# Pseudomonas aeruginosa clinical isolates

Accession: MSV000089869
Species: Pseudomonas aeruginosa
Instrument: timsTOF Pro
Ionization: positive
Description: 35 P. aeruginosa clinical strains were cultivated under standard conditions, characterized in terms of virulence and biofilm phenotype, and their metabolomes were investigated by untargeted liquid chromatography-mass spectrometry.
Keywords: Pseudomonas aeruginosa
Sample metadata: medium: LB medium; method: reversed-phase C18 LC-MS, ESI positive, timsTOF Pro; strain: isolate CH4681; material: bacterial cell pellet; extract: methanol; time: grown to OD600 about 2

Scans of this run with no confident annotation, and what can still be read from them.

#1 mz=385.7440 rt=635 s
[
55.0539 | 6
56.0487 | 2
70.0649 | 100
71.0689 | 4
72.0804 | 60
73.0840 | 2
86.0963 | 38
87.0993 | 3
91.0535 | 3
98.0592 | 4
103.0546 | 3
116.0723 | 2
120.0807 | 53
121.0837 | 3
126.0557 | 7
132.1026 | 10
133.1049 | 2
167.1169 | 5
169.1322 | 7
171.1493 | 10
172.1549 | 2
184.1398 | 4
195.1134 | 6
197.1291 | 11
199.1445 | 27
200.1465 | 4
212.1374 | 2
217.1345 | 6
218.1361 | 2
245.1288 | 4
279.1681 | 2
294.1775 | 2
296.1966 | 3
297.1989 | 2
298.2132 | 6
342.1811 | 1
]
Small ions: 171.1493 C9H19N2O+, 120.0807 C8H10N+, 86.0963 C5H12N+, 72.0804 C4H10N+, 70.0649 C4H8N+, 55.0539 C4H7+. No confident formula. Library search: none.

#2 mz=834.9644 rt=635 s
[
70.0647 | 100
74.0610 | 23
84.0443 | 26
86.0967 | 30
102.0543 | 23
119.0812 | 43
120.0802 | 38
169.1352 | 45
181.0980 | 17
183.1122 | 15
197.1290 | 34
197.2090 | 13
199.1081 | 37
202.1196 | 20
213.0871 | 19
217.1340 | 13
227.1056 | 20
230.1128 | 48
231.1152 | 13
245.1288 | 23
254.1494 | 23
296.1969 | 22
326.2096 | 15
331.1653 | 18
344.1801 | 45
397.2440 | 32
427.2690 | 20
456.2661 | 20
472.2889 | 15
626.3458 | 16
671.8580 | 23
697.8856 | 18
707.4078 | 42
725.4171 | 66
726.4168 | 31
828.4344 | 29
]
Small ions: 120.0802 C8H10N+, 119.0812 C4H11N2O2+, 86.0967 C5H12N+, 84.0443 C4H6NO+, 70.0647 C4H8N+. No confident formula. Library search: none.

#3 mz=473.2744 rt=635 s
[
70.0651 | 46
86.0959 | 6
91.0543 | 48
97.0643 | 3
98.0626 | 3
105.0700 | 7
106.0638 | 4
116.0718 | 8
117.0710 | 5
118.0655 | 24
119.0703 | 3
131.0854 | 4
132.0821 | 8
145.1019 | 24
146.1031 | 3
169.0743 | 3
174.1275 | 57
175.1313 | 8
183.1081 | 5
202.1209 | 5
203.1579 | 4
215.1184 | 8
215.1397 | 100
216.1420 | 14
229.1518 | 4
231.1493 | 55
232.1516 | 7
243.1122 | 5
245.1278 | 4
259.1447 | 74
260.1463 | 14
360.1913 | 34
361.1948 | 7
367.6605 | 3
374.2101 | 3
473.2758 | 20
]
Best ion formula, uncertain: C25H37N4O5+.
Fragment ions: 473.2758 C25H37N4O5+ (precursor) | 360.1913 C19H26N3O4+ | 259.1447 C15H19N2O2+ | 243.1122 C14H15N2O2+ | 231.1493 C14H19N2O+ | 215.1397 C10H19N2O3+ | 215.1184 C13H15N2O+ | 183.1081 C4H15N4O4+ | 174.1275 C12H16N+ | 145.1019 C11H13+ | 118.0655 C8H8N+ | 105.0700 C8H9+ | 91.0543 C7H7+ | 86.0959 C5H12N+ | 70.0651 C4H8N+

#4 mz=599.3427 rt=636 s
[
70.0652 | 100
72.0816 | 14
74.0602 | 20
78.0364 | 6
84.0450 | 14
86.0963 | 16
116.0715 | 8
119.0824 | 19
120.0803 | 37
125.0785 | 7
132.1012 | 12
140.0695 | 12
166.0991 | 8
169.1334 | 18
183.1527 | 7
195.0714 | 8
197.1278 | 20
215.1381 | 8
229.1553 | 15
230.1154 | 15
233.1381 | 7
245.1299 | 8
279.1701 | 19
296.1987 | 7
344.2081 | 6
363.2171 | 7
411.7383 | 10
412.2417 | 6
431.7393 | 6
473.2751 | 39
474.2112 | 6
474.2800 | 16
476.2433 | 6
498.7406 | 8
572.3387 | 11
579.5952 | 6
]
Small ions: 169.1334 C9H17N2O+, 120.0803 C8H10N+, 86.0963 C5H12N+, 74.0602 C3H8NO+, 70.0652 C4H8N+. No confident formula. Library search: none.

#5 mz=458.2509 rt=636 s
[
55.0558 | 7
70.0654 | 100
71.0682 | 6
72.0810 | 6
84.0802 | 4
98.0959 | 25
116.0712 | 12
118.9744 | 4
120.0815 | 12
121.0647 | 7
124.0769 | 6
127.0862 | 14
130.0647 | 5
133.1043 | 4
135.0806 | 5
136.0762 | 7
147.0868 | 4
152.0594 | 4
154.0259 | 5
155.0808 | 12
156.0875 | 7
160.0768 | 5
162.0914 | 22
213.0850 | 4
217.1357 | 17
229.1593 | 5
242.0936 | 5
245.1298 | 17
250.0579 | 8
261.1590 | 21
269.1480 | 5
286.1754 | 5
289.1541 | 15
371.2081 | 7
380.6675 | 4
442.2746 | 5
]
Small ions: 136.0762 C8H10NO+, 135.0806 C9H11O+, 130.0647 C9H8N+, 127.0862 C6H11N2O+, 121.0647 C8H9O+, 98.0959 C6H12N+, 72.0810 C4H10N+, 70.0654 C4H8N+. No confident formula. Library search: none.

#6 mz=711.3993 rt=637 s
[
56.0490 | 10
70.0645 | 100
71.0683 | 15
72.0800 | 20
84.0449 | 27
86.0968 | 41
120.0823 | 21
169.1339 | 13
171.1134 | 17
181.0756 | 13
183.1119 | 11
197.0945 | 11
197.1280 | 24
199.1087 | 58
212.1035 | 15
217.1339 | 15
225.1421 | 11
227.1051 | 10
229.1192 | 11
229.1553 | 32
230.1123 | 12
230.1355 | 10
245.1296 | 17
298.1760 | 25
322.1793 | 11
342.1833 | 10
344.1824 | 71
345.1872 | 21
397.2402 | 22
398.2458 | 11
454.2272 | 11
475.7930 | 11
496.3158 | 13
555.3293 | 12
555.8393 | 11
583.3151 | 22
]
Small ions: 169.1339 C9H17N2O+, 86.0968 C5H12N+, 56.0490 C3H6N+. No confident formula. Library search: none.

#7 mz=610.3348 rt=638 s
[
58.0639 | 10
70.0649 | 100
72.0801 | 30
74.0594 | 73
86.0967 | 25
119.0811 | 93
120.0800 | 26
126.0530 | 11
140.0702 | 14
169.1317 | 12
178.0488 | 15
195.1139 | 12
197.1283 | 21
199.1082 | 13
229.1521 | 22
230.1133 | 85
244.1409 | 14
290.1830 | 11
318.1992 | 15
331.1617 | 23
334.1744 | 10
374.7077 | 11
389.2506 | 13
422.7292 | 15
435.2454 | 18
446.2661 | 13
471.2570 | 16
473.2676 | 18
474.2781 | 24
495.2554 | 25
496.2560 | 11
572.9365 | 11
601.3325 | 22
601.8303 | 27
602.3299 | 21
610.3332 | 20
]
Small ions: 140.0702 C7H10NO2+, 119.0811 C4H11N2O2+, 86.0967 C5H12N+, 70.0649 C4H8N+. No confident formula. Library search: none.

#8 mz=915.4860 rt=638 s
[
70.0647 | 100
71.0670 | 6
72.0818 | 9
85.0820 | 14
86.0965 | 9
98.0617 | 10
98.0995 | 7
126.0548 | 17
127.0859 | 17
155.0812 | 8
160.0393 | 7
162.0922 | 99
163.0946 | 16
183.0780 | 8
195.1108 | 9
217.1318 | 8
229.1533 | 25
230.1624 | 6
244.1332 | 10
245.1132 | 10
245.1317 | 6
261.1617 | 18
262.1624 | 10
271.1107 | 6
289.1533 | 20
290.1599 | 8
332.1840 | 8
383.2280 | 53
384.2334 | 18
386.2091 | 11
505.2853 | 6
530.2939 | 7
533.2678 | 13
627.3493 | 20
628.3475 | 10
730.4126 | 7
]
Small ions: 155.0812 C7H11N2O2+, 126.0548 C6H8NO2+, 86.0965 C5H12N+, 70.0647 C4H8N+. No confident formula. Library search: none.
